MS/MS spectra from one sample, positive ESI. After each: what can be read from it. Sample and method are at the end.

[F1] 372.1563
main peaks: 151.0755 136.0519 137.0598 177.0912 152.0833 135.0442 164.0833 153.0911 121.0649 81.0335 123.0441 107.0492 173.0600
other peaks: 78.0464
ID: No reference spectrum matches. Candidate ion formulas, none certain: C17H27NO6P+, score 0.36; C19H22N3O5+, score 0.14. Low-mass fragments fit 153.0911 C9H13O2+, 151.0755 C9H11O2+, 137.0598 C8H9O2+, 123.0441 C7H7O2+, 121.0649 C8H9O+, 107.0492 C7H7O+, 81.0335 C5H5O+. RT 8.7 min.

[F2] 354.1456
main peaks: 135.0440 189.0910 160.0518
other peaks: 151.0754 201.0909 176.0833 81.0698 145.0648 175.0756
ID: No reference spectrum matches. Candidate ion formulas, none certain: C16H21FN3O5+, score 0.79; C19H20N3O4+, score 0.15. Top candidate: [M+H]+ of C16H20FN3O5. Assuming C16H21FN3O5+: fragment formulas: 176.0833 C6H11FN3O2+, 160.0518 C5H7FN3O2+, 81.0698 C6H9+. RT 8.7 min.

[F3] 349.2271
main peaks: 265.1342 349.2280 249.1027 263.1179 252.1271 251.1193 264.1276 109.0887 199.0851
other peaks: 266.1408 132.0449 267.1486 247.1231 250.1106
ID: Tentative composition C23H29N2O+. RT 8.7 min.

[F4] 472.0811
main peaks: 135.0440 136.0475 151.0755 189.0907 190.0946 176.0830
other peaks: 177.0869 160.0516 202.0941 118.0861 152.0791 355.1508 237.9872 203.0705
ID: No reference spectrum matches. No confident formula. Low-mass fragments fit 151.0755 C9H11O2+, 118.0861 C5H12NO2+. RT 8.8 min.

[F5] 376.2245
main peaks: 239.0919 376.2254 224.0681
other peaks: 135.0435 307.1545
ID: C23H31NNaO2+; most likely C23H31NO2 as [M+Na]+. No structure assigned. (p = 0.70). RT 8.8 min.
Peaks:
  224.0681: C12H11NNaO2+ (loss of C11H20)
  239.0919: C13H14NNaO2+•
  376.2254: C23H31NNaO2+ precursor

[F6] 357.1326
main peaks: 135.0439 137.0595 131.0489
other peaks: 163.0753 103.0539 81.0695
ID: Tentatively Haplomyrfolin, COc1cc(CC2COC(=O)C2Cc2ccc3c(c2)OCO3)ccc1O or a related isomer (C20H20O6, [M+H]+). (p = 0.52). RT 8.8 min.
Peaks:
  131.0489: C9H7O+
  135.0439: C8H7O2+
  137.0595: C8H9O2+
  163.0753: C10H11O2+ (loss of C10H10O4)
Possible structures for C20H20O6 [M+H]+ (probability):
  Haplomyrfolin, COc1cc(CC2COC(=O)C2Cc2ccc3c(c2)OCO3)ccc1O (25%)
  Pluviatolide, COc1cc(CC2C(=O)OCC2Cc2ccc3c(c2)OCO3)ccc1O (4%)
  none of these (71%)

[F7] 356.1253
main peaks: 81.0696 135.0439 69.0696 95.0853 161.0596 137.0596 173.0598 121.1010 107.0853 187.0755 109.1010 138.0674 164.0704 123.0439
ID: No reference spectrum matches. Candidate ion formulas, none certain: C16H23NO6P+, score 0.67. Assuming C16H23NO6P+: fragment formulas: 187.0755 C12H11O2+, 173.0598 C11H9O2+, 164.0704 C9H10NO2+, 161.0596 C10H9O2+, 137.0596 C8H9O2+, 135.0439 C8H7O2+, 123.0439 C7H7O2+, 121.1010 C9H13+, 109.1010 C8H13+, 107.0853 C8H11+, 95.0853 C7H11+, 81.0696 C6H9+, 69.0696 C5H9+. RT 8.8 min.

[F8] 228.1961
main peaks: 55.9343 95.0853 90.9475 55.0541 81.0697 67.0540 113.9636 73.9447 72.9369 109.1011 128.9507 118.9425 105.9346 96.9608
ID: Tentative composition C13H26NO2+. Much of the strong signal is not assigned to this ion. RT 8.8 min.

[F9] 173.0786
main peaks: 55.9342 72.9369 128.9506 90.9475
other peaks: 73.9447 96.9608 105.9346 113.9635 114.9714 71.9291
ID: Reads as inorganic or metal-containing ion. (p = 0.80). RT 8.8 min.

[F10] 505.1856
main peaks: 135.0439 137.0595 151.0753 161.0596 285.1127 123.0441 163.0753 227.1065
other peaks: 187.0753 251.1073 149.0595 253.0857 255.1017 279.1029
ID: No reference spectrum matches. No confident formula. Low-mass fragments fit 151.0753 C9H11O2+, 123.0441 C7H7O2+. RT 8.9 min.

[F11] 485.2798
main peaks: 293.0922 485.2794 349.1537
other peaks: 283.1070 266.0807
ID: Tentative composition C31H37N2O3+. (p = 0.71). RT 8.9 min.
Peaks:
  283.1070: C16H15N2O3+
  293.0922: C17H13N2O3+ (loss of C14H24)
  349.1537: C21H21N2O3+ (loss of C10H16)
  485.2794: C31H37N2O3+ precursor

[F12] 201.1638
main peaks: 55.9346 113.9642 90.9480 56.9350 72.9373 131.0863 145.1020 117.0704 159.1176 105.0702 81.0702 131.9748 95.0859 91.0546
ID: Tentative composition C15H21+. Much of the strong signal is not assigned to this ion. RT 8.9 min.

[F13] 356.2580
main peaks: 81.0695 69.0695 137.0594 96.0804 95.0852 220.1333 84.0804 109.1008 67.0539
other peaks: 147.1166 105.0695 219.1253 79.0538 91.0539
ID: C23H34NO2+; most likely C23H33NO2 as [M+H]+. No structure assigned. (p = 0.82). RT 8.9 min.
Peaks:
  67.0539: C5H7+
  69.0695: C5H9+
  79.0538: C6H7+
  81.0695: C6H9+
  84.0804: C5H10N+
  91.0539: C7H7+
  95.0852: C7H11+
  96.0804: C6H10N+
  105.0695: C8H9+
  109.1008: C8H13+
  137.0594: C8H9O2+
  147.1166: C11H15+
  220.1333: C13H18NO2+ (loss of C10H16)
Possible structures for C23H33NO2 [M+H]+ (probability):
  CC(C)=CCCC(C)=CCCC(C)=CC=NCCc1ccc(O)c(O)c1 (in silico) (18%)
  none of these (82%)

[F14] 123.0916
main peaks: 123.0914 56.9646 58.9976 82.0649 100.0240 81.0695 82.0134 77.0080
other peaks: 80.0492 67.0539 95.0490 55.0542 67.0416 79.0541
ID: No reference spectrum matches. No confident formula. Low-mass fragments fit 82.0649 C5H8N+, 81.0695 C6H9+, 80.0492 C5H6N+, 79.0541 C6H7+, 67.0539 C5H7+, 55.0542 C4H7+. RT 8.9 min.

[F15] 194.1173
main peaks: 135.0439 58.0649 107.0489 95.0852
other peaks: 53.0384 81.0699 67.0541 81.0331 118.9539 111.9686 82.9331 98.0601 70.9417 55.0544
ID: Tentatively (4-carboxyphenyl)methyl-trimethylazanium, C[N+](C)(C)Cc1ccc(C(=O)O)cc1 or a related isomer (C11H16NO2, [M]+). (p = 0.52). RT 8.9 min.
Peaks:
  53.0384: C4H5+ (loss of C7H11NO2)
  58.0649: C3H8N+ (loss of C8H8O2)
  67.0541: C5H7+ (loss of C6H9NO2)
  81.0331: C5H5O+ (loss of C6H11NO)
  81.0699: C6H9+ (loss of C5H7NO2)
  95.0852: C7H11+ (loss of C4H5NO2)
  98.0601: C5H8NO+ (loss of C6H8O)
  107.0489: C7H7O+ (loss of C4H9NO)
  135.0439: C8H7O2+ (loss of C3H9N)
Possible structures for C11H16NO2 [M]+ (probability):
  (4-carboxyphenyl)methyl-trimethylazanium, C[N+](C)(C)Cc1ccc(C(=O)O)cc1 (47%)
  (3-carboxyphenyl)methyl-trimethylazanium, C[N+](C)(C)Cc1cccc(C(=O)O)c1 (6%)
  none of these (47%)

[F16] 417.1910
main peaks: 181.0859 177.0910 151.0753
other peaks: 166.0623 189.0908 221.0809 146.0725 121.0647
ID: Tentatively COc1ccc(CC2COC(=O)C2Cc2cc(OC)c(OC)c(OC)c2)cc1OC (C23H28O7, [M+H]+). (p = 0.54). RT 8.9 min.
Peaks:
  151.0753: C9H11O2+
  177.0910: C11H13O2+
  181.0859: C10H13O3+
Possible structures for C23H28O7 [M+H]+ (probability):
  COc1ccc(CC2COC(=O)C2Cc2cc(OC)c(OC)c(OC)c2)cc1OC (54%)
  none of these (46%)

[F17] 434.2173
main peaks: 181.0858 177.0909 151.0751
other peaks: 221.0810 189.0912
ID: Tentatively COc1ccc(CC2COC(=O)C2Cc2cc(OC)c(OC)c(OC)c2)cc1OC (C23H28O7, [M+NH4]+). (p = 0.61). RT 9.0 min.
Peaks:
  151.0751: C9H11O2+
  177.0909: C11H13O2+
  181.0858: C10H13O3+
  189.0912: C12H13O2+
  221.0810: C12H13O4+
Possible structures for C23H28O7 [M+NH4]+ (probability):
  COc1ccc(CC2COC(=O)C2Cc2cc(OC)c(OC)c(OC)c2)cc1OC (61%)
  none of these (39%)

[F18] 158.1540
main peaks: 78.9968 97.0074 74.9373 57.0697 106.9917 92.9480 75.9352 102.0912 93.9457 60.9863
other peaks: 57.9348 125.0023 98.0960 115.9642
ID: Tentative composition C9H20NO+. Much of the strong signal is not assigned to this ion. RT 9.1 min.

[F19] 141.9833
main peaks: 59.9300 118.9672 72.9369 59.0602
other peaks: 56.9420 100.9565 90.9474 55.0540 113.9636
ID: Reads as inorganic or metal-containing ion. (p = 0.80). RT 9.1 min.

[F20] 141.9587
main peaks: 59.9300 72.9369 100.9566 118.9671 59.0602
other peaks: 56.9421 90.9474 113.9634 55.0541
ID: Reads as inorganic or metal-containing ion. (p = 0.80). RT 9.1 min.

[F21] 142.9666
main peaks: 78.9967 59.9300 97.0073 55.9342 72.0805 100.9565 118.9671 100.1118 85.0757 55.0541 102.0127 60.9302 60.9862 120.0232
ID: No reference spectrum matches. No confident formula. Neutral losses: C2H2O to 100.9565. RT 9.1 min.

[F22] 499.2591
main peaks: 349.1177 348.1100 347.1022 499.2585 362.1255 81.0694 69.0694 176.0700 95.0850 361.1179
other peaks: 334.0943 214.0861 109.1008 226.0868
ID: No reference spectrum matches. Candidate ion formulas, none certain: C31H35N2O4+, score 0.45. Low-mass fragments fit 109.1008 C8H13+, 95.0850 C7H11+, 81.0694 C6H9+, 69.0694 C5H9+. RT 9.1 min.

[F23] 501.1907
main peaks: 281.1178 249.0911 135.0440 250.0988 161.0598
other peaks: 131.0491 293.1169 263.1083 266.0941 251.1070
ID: Tentative composition C30H29O7+. (p = 0.87). RT 9.1 min.
Peaks:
  131.0491: C9H7O+
  135.0440: C8H7O2+
  161.0598: C10H9O2+
  249.0911: C17H13O2+
  250.0988: C17H14O2+•
  251.1070: C17H15O2+
  281.1178: C18H17O3+
  293.1169: C19H17O3+

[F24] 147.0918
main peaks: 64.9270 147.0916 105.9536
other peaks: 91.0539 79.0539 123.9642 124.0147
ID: Tentative composition C9H11N2+. The call may need more than this one scan. Much of the strong signal is not assigned to this ion. RT 9.2 min.

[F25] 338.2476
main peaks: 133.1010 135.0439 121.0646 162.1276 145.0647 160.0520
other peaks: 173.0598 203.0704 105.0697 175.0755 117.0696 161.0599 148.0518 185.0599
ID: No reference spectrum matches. Candidate ion formulas, none certain: C23H32NO+, score 0.57. Assuming C23H32NO+: assigned ions: 162.1276 C11H16N+, 145.0647 C10H9O+, 133.1010 C10H13+, 121.0646 C8H9O+, 105.0697 C8H9+. RT 9.3 min.

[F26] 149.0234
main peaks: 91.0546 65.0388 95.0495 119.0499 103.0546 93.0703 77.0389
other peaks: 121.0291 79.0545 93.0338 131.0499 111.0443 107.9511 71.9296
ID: Ion formula C8H5O3+; adduct and structure open. Much of the strong signal is not assigned to this ion. RT 9.3 min.

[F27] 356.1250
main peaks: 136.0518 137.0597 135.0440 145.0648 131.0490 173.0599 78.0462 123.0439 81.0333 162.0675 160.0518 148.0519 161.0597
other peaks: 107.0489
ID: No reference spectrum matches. Candidate ion formulas, none certain: C16H23NO6P+, score 0.40; C18H18N3O5+, score 0.13. Low-mass fragments fit 137.0597 C8H9O2+, 123.0439 C7H7O2+, 107.0489 C7H7O+, 81.0333 C5H5O+. RT 9.3 min.

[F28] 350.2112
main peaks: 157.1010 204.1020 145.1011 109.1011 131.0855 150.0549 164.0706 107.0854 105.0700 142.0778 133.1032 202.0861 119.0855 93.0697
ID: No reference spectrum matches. Candidate ion formulas, none certain: C23H28NO2+, score 0.79. Assuming C23H28NO2+: main product ions: 204.1020 C12H14NO2+, 202.0861 C12H12NO2+, 164.0706 C9H10NO2+, 157.1010 C12H13+, 150.0549 C8H8NO2+, 145.1011 C11H13+, 131.0855 C10H11+, 119.0855 C9H11+, 109.1011 C8H13+, 107.0854 C8H11+, 105.0700 C8H9+, 93.0697 C7H9+. RT 9.3 min.

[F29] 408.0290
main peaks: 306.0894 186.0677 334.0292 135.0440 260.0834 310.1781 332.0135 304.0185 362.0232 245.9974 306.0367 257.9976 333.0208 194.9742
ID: Probably not a sample metabolite as such: calcium adduct ion, CaC17H17O7Cl+. (p = 0.67). RT 9.3 min.

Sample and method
Source: Piper
Mass spectrometer: Orbitrap ID-X
Preparation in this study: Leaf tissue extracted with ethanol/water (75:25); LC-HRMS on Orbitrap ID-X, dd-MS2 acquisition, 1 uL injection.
Extract: ethanol/water 75:25
Material: leaf
Method: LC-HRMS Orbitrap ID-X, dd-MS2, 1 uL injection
Title: Piper Plants LC-HRMS Screening
Keywords: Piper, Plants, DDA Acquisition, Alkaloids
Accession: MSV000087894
